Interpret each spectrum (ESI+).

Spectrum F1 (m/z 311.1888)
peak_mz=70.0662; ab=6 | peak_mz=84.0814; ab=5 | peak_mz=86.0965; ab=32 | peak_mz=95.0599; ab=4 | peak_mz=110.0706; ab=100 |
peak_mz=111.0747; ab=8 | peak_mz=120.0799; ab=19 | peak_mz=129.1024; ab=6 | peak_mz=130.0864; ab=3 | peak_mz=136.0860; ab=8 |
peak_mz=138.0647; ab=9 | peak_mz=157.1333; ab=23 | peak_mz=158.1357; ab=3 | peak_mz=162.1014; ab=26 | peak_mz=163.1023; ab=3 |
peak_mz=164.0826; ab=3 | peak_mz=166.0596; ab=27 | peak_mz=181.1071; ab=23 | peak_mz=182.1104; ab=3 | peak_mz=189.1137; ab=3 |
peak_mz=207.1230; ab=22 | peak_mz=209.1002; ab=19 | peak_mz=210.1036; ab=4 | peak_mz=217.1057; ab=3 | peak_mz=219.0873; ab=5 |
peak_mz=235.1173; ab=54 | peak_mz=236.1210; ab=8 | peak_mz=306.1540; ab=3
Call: Fragments with one fitting formula: 162.1014 C9H12N3+, 157.1333 C8H17N2O+, 138.0647 C6H8N3O+, 136.0860 C7H10N3+, 110.0706 C5H8N3+, 86.0965 C5H12N+. Possible markers: 110.0706 (histidine immonium), 86.0965 (leucine or isoleucine immonium). Elutes at 3.0 min.

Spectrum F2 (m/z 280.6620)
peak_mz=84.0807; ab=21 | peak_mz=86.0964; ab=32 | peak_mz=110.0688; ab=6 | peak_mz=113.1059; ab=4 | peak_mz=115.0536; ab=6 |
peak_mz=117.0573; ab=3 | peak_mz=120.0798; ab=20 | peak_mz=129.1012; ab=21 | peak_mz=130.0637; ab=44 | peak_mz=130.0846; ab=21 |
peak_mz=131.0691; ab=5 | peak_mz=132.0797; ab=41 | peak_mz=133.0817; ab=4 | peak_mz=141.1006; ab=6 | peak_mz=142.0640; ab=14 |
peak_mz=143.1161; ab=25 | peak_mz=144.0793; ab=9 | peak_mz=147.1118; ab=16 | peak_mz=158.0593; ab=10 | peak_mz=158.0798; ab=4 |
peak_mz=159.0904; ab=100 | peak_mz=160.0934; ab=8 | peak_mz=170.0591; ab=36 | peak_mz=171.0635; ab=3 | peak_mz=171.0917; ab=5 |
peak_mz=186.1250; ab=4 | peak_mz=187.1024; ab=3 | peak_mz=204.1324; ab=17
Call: No confident match or formula. Elutes at 3.0 min.

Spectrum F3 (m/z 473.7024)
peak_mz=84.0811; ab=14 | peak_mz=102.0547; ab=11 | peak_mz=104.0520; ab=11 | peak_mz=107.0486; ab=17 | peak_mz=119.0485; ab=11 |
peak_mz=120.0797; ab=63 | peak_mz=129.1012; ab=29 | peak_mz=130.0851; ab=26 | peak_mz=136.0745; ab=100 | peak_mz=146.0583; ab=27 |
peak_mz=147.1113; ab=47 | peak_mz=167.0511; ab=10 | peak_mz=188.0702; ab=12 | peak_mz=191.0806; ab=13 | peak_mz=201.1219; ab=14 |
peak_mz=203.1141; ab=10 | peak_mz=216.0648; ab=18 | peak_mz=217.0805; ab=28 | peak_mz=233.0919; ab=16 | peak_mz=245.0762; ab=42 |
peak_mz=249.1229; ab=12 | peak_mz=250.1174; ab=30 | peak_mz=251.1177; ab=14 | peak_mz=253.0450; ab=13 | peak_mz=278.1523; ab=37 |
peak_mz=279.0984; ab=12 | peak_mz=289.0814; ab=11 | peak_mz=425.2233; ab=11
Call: Fragments with one fitting formula: 147.1113 C6H15N2O2+, 107.0486 C7H7O+, 102.0547 C4H8NO2+. Elutes at 3.1 min.

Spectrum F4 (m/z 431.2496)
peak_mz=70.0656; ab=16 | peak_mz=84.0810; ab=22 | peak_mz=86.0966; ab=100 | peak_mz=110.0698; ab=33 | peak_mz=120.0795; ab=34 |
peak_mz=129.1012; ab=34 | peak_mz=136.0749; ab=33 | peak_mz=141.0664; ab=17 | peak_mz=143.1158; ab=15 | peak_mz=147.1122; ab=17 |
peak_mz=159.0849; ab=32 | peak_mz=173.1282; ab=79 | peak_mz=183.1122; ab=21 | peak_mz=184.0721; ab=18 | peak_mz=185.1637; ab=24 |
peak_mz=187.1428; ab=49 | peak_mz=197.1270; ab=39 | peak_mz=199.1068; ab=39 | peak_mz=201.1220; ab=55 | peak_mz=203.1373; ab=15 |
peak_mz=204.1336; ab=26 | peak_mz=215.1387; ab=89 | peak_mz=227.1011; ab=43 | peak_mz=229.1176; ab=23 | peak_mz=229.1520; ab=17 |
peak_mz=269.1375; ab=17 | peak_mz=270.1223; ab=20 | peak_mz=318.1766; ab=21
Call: Likely formula C19H34N4O7 ([M+H]+, ion C19H35N4O7+). A better scan would help confirm this. Confidence 0.82. Elutes at 3.0 min.
Assigned peaks: 70.0656 C4H8N+ | 84.0810 C5H10N+ | 86.0966 C5H12N+ | 110.0698 C5H8N3+ | 136.0749 C8H10NO+ | 147.1122 C6H15N2O2+ | 173.1282 C8H17N2O2+ | 183.1122 C9H15N2O2+ | 184.0721 C9H12O4+• | 185.1637 C10H21N2O+ | 187.1428 C9H19N2O2+ | 197.1270 C10H17N2O2+ | 199.1068 C9H15N2O3+ | 201.1220 C9H17N2O3+ | 203.1373 C9H19N2O3+ | 204.1336 C8H18N3O3+ | 227.1011 C10H15N2O4+ | 229.1176 C10H17N2O4+ | 269.1375 C14H21O5+ | 270.1223 C17H18O3+•

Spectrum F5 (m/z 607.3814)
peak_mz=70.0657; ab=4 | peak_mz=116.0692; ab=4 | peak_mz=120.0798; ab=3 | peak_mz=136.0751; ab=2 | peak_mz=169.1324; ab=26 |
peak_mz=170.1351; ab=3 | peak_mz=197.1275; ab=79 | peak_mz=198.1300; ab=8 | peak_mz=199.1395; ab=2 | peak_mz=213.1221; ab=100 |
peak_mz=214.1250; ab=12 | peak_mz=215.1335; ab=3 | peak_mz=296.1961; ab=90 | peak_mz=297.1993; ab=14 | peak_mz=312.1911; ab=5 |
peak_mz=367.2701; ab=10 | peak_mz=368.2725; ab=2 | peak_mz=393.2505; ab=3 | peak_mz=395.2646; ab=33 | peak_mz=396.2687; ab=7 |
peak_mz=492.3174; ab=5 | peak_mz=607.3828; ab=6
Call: Tentatively CC(C)C(NC(=O)C1CCCN1)C(=O)NC(C(=O)NC(C(=O)N1CCCC1C(=O)N1CCCC1C(=O)O)C(C)C)C(C)C or a related isomer (C30H50N6O7, [M+H]+). Likely class: Polypeptides. Confidence 0.64. Elutes at 3.1 min.
Assigned peaks: 169.1324 C9H17N2O+ | 197.1275 C10H17N2O2+ | 213.1221 C10H17N2O3+ | 607.3828 precursor
Structure candidates for C30H50N6O7 [M+H]+, most likely first: CC(C)C(NC(=O)C1CCCN1)C(=O)NC(C(=O)NC(C(=O)N1CCCC1C(=O)N1CCCC1C(=O)O)C(C)C)C(C)C, p=64% | CC(C)C(N)C(=O)N1CCCC1C(=O)NC(C(=O)NC(C(=O)N1CCCC1C(=O)N1CCCC1C(=O)O)C(C)C)C(C)C (in silico), p=4% | not listed, p=32%

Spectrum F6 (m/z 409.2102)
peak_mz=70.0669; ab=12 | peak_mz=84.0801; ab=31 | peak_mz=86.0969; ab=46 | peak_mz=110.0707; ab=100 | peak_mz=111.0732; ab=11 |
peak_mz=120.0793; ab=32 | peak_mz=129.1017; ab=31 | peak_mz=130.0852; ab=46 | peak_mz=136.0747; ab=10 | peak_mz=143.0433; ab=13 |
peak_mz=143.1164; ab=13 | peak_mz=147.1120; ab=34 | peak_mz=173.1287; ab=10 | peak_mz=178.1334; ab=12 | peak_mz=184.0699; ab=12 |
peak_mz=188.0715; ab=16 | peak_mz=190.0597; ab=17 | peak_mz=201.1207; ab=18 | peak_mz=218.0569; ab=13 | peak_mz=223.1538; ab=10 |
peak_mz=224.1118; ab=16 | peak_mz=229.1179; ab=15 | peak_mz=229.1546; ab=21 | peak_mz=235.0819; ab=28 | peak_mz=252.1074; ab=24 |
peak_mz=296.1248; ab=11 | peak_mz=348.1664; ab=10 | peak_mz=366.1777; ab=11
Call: Fragments with one fitting formula: 147.1120 C6H15N2O2+, 136.0747 C8H10NO+, 110.0707 C5H8N3+, 84.0801 C5H10N+. Possible markers: 110.0707 (histidine immonium), 84.0801 (lysine or pipecolate immonium). Elutes at 3.1 min.

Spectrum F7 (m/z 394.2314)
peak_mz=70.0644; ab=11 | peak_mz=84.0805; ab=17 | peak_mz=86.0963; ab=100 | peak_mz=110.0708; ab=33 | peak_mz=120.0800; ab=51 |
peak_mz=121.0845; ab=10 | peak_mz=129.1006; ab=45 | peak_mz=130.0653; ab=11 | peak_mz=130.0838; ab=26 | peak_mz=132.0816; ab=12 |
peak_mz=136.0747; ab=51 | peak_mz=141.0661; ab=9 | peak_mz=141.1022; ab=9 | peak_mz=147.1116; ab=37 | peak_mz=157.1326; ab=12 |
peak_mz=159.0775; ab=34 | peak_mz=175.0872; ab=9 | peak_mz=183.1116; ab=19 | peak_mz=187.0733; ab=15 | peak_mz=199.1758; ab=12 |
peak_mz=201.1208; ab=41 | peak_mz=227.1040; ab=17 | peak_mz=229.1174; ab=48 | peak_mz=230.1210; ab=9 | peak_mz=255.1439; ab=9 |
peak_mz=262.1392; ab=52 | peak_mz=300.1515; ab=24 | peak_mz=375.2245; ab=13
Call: Likely formula C20H31N3O5 ([M+H]+, ion C20H32N3O5+). A better scan would help confirm this. Confidence 0.79. Elutes at 3.1 min.
Assigned peaks: 70.0644 C4H8N+ | 84.0805 C5H10N+ | 86.0963 C5H12N+ | 110.0708 C5H8N3+ | 130.0653 C9H8N+ | 136.0747 C8H10NO+ | 141.1022 C7H13N2O+ | 147.1116 C6H15N2O2+ | 157.1326 C8H17N2O+ | 159.0775 C9H9N3+• | 183.1116 C9H15N2O2+ | 187.0733 C12H11O2+ | 229.1174 C10H17N2O4+ | 262.1392 C10H20N3O5+
Structure candidates for C20H31N3O5 [M+H]+, most likely first: Tyr-Val-Leu, CC(C)CC(NC(=O)C(NC(=O)C(N)Cc1ccc(O)cc1)C(C)C)C(=O)O, p=13% | Tyr-Val-Ile, CCC(C)C(NC(=O)C(NC(=O)C(N)Cc1ccc(O)cc1)C(C)C)C(=O)O, p=8% | Tyr-Leu-Val, CC(C)CC(NC(=O)C(N)Cc1ccc(O)cc1)C(=O)NC(C(=O)O)C(C)C, p=3% | not listed, p=76%

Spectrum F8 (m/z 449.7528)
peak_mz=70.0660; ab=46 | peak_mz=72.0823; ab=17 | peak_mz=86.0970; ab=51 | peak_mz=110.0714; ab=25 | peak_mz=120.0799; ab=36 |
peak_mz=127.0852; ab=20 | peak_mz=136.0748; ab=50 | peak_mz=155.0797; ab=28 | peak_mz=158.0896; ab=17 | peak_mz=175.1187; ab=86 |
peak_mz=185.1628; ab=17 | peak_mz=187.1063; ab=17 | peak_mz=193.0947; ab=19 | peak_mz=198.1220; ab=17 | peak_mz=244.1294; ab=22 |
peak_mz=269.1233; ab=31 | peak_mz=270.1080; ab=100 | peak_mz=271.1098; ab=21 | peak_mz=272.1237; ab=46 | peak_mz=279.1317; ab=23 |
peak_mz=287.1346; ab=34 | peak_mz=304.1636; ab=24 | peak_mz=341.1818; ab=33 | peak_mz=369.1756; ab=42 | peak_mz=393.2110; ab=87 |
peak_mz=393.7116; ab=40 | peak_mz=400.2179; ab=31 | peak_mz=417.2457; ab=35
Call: Fragments with one fitting formula: 136.0748 C8H10NO+. Possible markers: 136.0748 (tyrosine immonium). Elutes at 3.0 min.

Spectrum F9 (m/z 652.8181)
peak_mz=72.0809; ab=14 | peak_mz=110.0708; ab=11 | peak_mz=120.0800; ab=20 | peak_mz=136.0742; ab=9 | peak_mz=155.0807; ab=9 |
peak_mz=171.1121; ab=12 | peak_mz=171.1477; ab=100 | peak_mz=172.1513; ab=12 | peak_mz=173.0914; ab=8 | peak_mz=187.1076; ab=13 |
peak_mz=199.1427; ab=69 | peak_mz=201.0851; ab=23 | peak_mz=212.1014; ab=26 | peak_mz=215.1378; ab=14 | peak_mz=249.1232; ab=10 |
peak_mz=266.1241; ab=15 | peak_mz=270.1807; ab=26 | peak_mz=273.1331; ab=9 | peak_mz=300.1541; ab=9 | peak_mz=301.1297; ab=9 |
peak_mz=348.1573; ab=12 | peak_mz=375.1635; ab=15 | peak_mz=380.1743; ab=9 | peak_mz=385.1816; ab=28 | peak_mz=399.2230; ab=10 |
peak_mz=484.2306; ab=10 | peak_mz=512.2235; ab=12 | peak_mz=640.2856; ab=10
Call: Fragments with one fitting formula: 155.0807 C7H11N2O2+, 72.0809 C4H10N+. Elutes at 3.2 min.

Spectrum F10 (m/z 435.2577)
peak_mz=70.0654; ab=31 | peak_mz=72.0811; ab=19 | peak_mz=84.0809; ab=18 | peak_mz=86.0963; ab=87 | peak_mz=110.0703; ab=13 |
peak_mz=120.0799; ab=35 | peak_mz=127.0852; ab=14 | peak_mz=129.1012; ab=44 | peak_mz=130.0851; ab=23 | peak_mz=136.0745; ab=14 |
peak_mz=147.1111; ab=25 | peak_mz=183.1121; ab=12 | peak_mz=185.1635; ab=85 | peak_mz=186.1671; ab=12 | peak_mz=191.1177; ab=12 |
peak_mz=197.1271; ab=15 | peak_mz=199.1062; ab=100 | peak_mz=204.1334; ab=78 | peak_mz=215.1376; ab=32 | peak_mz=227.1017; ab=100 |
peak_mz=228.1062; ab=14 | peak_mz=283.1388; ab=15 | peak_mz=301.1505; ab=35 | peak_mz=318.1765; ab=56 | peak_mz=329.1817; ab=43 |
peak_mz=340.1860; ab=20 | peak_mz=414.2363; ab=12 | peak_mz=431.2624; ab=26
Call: Fragments with one fitting formula: 147.1111 C6H15N2O2+, 110.0703 C5H8N3+, 86.0963 C5H12N+, 84.0809 C5H10N+, 70.0654 C4H8N+. Possible markers: 86.0963 (leucine or isoleucine immonium), 84.0809 (lysine or pipecolate immonium), 70.0654 (proline immonium). Elutes at 3.0 min.

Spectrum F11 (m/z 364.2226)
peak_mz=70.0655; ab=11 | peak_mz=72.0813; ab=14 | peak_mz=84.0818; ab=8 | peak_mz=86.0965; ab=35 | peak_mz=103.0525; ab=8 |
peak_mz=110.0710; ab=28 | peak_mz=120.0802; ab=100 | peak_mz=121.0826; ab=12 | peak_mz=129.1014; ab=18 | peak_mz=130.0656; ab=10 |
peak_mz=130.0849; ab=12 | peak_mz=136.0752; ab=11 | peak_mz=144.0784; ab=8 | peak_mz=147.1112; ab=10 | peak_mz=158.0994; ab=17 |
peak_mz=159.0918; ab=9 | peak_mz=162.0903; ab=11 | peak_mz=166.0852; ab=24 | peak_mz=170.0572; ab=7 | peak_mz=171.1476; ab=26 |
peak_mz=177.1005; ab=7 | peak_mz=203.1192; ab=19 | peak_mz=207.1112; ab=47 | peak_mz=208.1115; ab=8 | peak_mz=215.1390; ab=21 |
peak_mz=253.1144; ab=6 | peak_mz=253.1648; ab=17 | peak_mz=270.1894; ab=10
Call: Ion formula probably C19H30N3O4+. Confidence 0.59. Elutes at 3.2 min.
Assigned peaks: 70.0655 C4H8N+ | 86.0965 C5H12N+ | 110.0710 C5H8N3+ | 130.0849 C6H12NO2+ | 136.0752 C8H10NO+ | 147.1112 C6H15N2O2+ | 162.0903 C10H12NO+ | 166.0852 C9H12NO2+ | 171.1476 C9H19N2O+ | 177.1005 C10H13N2O+ | 207.1112 C11H15N2O2+ | 253.1648 C14H23NO3+•

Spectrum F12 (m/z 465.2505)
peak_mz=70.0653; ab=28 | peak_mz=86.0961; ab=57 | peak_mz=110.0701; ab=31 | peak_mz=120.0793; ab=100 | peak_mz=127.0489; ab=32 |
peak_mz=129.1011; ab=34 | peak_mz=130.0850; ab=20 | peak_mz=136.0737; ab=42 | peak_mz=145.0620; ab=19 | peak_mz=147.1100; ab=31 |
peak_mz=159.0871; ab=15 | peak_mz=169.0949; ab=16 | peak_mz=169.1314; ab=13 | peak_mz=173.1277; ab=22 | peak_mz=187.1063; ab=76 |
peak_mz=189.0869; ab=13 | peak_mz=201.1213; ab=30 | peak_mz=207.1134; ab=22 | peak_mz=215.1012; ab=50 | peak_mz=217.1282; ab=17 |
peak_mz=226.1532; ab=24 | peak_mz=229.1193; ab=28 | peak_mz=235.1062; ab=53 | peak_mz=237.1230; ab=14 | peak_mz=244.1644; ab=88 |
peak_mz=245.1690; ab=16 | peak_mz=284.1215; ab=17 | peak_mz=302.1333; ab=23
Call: Fragments with one fitting formula: 173.1277 C8H17N2O2+, 127.0489 C5H7N2O2+, 110.0701 C5H8N3+, 86.0961 C5H12N+, 70.0653 C4H8N+. Possible markers: 110.0701 (histidine immonium), 86.0961 (leucine or isoleucine immonium), 70.0653 (proline immonium). Elutes at 3.1 min.

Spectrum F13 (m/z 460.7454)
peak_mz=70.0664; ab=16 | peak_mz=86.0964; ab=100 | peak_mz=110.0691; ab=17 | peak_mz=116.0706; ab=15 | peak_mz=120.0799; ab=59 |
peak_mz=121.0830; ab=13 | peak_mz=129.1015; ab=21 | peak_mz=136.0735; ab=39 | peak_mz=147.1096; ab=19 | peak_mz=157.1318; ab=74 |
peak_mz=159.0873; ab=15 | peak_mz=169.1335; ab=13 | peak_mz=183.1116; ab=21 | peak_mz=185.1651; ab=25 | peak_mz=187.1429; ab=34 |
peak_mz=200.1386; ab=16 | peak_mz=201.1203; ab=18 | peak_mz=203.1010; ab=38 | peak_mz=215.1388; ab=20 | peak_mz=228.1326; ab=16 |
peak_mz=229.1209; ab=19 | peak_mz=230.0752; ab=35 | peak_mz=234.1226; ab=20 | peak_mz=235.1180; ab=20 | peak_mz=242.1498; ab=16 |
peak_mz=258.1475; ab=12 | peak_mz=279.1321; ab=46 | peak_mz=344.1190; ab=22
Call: Fragments with one fitting formula: 116.0706 C5H10NO2+, 86.0964 C5H12N+. Possible markers: 86.0964 (leucine or isoleucine immonium). Elutes at 3.0 min.

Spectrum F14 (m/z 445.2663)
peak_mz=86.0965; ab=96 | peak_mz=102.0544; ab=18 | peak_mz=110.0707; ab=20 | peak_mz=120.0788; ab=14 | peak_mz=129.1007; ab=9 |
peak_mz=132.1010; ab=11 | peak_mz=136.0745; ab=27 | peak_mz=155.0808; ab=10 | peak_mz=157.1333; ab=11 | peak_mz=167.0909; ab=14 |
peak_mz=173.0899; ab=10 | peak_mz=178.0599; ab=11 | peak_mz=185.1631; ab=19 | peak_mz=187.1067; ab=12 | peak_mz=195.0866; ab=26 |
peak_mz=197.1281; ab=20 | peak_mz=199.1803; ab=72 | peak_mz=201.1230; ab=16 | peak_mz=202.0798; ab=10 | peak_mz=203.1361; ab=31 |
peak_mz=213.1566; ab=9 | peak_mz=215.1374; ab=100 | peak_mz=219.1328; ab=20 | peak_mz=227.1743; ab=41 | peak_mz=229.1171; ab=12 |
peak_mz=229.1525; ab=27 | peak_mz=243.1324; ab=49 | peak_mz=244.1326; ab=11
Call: Likely formula C20H36N4O7 ([M+H]+, ion C20H37N4O7+). Confidence 0.82. Elutes at 3.0 min.
Assigned peaks: 86.0965 C5H12N+ | 102.0544 C4H8NO2+ | 110.0707 C5H8N3+ | 132.1010 C6H14NO2+ | 136.0745 C8H10NO+ | 155.0808 C7H11N2O2+ | 157.1333 C8H17N2O+ | 178.0599 C8H8N3O2+ | 185.1631 C10H21N2O+ | 187.1067 C8H15N2O3+ | 195.0866 C8H11N4O2+ | 197.1281 C10H17N2O2+ | 201.1230 C9H17N2O3+ | 215.1374 C10H19N2O3+ | 219.1328 C9H19N2O4+ | 227.1743 C12H23N2O2+ | 229.1171 C10H17N2O4+ | 229.1525 C11H21N2O3+ | 243.1324 C11H19N2O4+ | 244.1326 C15H18NO2+

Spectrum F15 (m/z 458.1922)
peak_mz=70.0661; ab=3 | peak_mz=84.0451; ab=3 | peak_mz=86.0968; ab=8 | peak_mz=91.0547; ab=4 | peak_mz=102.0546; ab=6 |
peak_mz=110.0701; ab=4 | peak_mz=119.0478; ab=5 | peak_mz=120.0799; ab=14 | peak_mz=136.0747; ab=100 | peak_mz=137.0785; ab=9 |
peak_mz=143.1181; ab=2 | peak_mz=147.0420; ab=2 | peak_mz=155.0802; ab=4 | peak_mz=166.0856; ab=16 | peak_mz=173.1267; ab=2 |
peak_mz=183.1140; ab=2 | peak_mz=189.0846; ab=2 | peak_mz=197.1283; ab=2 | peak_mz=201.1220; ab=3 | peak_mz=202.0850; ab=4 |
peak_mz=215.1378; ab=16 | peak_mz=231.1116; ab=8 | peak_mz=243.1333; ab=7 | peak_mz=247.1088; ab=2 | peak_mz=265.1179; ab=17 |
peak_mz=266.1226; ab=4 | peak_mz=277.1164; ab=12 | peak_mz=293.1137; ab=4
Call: Tentatively Tyr-Glu-Phe, NC(Cc1ccc(O)cc1)C(=O)NC(CCC(=O)O)C(=O)NC(Cc1ccccc1)C(=O)O or a related isomer (C23H27N3O7, [M+H]+). Confidence 0.63. Elutes at 3.1 min.
Assigned peaks: 86.0968 C5H12N+ | 102.0546 C4H8NO2+ | 110.0701 C5H8N3+ | 119.0478 C8H7O+ | 136.0747 C8H10NO+ | 166.0856 C9H12NO2+ | 202.0850 C12H12NO2+ | 215.1378 C10H19N2O3+ | 231.1116 C13H15N2O2+ | 243.1333 C11H19N2O4+ | 277.1164 C14H17N2O4+
Structure candidates for C23H27N3O7 [M+H]+, most likely first: Tyr-Glu-Phe, NC(Cc1ccc(O)cc1)C(=O)NC(CCC(=O)O)C(=O)NC(Cc1ccccc1)C(=O)O, p=63% | Glu-Tyr-Phe, NC(CCC(=O)O)C(=O)NC(Cc1ccc(O)cc1)C(=O)NC(Cc1ccccc1)C(=O)O, p=7% | not listed, p=30%

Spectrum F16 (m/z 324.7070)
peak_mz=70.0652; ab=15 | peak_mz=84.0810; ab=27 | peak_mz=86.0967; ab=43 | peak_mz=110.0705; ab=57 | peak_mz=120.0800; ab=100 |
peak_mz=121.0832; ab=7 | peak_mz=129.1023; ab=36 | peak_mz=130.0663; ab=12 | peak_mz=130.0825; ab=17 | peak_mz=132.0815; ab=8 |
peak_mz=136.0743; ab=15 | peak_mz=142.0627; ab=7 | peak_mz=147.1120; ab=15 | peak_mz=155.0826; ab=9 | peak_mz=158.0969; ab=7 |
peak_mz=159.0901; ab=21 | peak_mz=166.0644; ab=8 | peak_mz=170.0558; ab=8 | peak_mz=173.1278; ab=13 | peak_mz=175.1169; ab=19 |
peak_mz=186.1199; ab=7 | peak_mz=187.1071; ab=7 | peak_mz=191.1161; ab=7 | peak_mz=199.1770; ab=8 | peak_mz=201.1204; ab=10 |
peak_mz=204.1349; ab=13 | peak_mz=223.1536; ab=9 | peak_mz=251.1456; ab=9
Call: Fragments with one fitting formula: 110.0705 C5H8N3+, 84.0810 C5H10N+, 70.0652 C4H8N+. Possible markers: 110.0705 (histidine immonium), 84.0810 (lysine or pipecolate immonium). Elutes at 3.1 min.

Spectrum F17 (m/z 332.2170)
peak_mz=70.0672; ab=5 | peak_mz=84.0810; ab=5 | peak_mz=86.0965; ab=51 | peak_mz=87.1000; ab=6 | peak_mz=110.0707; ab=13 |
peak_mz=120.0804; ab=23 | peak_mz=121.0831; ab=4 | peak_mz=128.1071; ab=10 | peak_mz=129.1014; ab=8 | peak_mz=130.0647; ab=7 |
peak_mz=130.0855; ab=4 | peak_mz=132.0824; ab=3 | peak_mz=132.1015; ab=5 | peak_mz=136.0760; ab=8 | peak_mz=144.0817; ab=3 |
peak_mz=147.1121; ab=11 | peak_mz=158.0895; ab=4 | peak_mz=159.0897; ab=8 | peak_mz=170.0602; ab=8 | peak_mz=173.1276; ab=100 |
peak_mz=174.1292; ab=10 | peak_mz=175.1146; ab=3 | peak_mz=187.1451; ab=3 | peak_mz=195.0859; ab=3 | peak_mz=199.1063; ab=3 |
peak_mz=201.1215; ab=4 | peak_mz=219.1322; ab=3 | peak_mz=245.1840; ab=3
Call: Ion formula probably C15H30N3O5+. Likely class: Carboxylic acids and derivatives. A better scan would help confirm this. Confidence 0.89. Elutes at 3.1 min.
Assigned peaks: 84.0810 C5H10N+ | 86.0965 C5H12N+ | 110.0707 C5H8N3+ | 128.1071 C7H14NO+ | 130.0647 C9H8N+ | 130.0855 C6H12NO2+ | 132.1015 C6H14NO2+ | 147.1121 C6H15N2O2+ | 159.0897 C10H11N2+ | 173.1276 C8H17N2O2+
Structure candidates for C15H29N3O5 [M+H]+, most likely first: Ser-Leu-Leu, CC(C)CC(NC(=O)C(CC(C)C)NC(=O)C(N)CO)C(=O)O, p=27% | Ser-Ile-Ile, CCC(C)C(NC(=O)C(NC(=O)C(N)CO)C(C)CC)C(=O)O, p=11% | Ser-Ile-Leu, CCC(C)C(NC(=O)C(N)CO)C(=O)NC(CC(C)C)C(=O)O, p=9% | Ser-Leu-Ile, CCC(C)C(NC(=O)C(CC(C)C)NC(=O)C(N)CO)C(=O)O, p=4% | Leu-Ser-Ile, CCC(C)C(NC(=O)C(CO)NC(=O)C(N)CC(C)C)C(=O)O, p=3% | not listed, p=46%

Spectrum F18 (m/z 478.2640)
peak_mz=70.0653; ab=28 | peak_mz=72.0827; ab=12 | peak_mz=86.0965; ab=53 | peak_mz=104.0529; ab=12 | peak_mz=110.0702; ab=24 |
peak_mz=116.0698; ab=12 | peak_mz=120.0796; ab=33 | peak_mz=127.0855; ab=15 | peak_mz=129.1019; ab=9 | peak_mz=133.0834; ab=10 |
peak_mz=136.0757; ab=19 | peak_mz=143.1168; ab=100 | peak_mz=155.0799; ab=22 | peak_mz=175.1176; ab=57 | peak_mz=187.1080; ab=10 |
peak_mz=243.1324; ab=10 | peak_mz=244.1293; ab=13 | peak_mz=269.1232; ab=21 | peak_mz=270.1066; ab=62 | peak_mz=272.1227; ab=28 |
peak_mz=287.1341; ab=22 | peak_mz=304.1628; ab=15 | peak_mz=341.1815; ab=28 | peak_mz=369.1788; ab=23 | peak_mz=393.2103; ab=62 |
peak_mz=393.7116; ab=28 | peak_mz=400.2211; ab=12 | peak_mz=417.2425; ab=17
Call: Likely formula C21H37N5O6 ([M+Na]+, ion C21H37N5NaO6+). Another ion of the same compound would help confirm this. Confidence 0.79. Elutes at 3.1 min.
Assigned peaks: 70.0653 C4H8N+ | 86.0965 C5H12N+ | 110.0702 C5H8N3+ | 116.0698 C5H10NO2+ | 127.0855 C6H11N2O+ | 136.0757 C8H10NO+ | 143.1168 C7H15N2O+ | 155.0799 C7H11N2O2+ | 175.1176 C6H15N4O2+ | 187.1080 C11H16NaO+ | 243.1324 C11H19N2O4+ | 244.1293 C13H19NNaO2+ | 270.1066 C11H16N3O5+ | 304.1628 C16H22N3O3+ | 341.1815 C18H26N2NaO3+ | 393.2103 C19H29N4O5+ loss of C2H8NNaO

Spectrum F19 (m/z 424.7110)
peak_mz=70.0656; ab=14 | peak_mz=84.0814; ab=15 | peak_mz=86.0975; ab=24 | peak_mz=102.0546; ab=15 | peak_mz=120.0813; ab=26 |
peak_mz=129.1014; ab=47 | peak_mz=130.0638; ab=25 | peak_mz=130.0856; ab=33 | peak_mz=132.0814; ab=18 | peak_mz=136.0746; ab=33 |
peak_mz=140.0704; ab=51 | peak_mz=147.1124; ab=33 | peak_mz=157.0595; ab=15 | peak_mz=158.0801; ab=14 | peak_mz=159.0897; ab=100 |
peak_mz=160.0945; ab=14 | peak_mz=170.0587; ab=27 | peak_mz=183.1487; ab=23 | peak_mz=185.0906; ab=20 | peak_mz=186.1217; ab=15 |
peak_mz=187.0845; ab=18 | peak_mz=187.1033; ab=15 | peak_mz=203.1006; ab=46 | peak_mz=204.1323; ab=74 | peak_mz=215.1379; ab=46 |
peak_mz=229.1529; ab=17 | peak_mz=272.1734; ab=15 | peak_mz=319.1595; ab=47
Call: Fragments with one fitting formula: 158.0801 C7H12NO3+, 157.0595 C6H9N2O3+, 140.0704 C7H10NO2+, 130.0856 C6H12NO2+, 130.0638 C9H8N+, 102.0546 C4H8NO2+. Possible markers: 130.0638 (indole methylene). Elutes at 3.0 min.

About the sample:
Source: Mus musculus
Mass spectrometer: impact
Study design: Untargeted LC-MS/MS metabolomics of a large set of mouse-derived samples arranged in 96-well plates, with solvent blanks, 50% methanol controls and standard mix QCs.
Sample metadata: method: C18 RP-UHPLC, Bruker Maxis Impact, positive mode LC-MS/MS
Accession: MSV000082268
